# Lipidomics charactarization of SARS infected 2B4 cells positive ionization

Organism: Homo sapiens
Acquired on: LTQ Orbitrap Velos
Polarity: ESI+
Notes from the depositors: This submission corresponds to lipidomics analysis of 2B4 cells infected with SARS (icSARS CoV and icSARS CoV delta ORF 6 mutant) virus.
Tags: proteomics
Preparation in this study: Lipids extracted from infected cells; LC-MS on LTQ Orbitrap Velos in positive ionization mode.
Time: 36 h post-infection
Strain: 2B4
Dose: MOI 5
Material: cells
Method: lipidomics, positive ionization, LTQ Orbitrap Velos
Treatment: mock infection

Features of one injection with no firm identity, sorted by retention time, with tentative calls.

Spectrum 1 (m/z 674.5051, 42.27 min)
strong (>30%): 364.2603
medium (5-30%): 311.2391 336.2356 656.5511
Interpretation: Tentatively the lipid PE O-32:2 (C37H72NO7P, [M+H]+). Confidence 0.63.
Peak assignments: 364.2603 C25H34NO+

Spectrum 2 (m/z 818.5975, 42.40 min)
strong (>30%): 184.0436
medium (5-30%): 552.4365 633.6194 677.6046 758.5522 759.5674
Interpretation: Best ion formula, uncertain: C48H85NO7P+. This scan alone may not settle the call.

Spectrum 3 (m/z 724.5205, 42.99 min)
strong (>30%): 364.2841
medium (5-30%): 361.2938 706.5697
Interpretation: Best ion formula, uncertain: C41H75NO7P+. This scan alone may not settle the call.

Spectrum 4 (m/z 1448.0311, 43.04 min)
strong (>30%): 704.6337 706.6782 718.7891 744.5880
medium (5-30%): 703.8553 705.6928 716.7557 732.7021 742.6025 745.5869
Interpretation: Best ion formula, uncertain: C82H149N2O14P2+. This ion alone may not settle the call. Much of the strong signal is not assigned to this ion.

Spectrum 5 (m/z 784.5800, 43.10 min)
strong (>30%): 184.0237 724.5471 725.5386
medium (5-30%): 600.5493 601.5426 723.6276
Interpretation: Best ion formula, uncertain: C44H83NO8P+. This scan alone may not settle the call.

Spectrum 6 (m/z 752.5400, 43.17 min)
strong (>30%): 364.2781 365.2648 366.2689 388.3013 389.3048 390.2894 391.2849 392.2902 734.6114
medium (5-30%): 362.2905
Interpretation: Best ion formula, uncertain: C43H77NO7P+. The selected precursor is its M+2 isotope peak. Confidence 0.71.

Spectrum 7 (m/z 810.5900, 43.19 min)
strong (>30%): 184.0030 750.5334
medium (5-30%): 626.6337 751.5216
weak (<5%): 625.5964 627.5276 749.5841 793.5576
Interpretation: Best ion formula, uncertain: C46H85NO8P+. This scan alone may not settle the call.

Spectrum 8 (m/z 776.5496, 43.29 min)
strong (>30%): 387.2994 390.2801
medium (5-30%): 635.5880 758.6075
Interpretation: Best ion formula, uncertain: C45H79NO7P+. This scan alone may not settle the call.
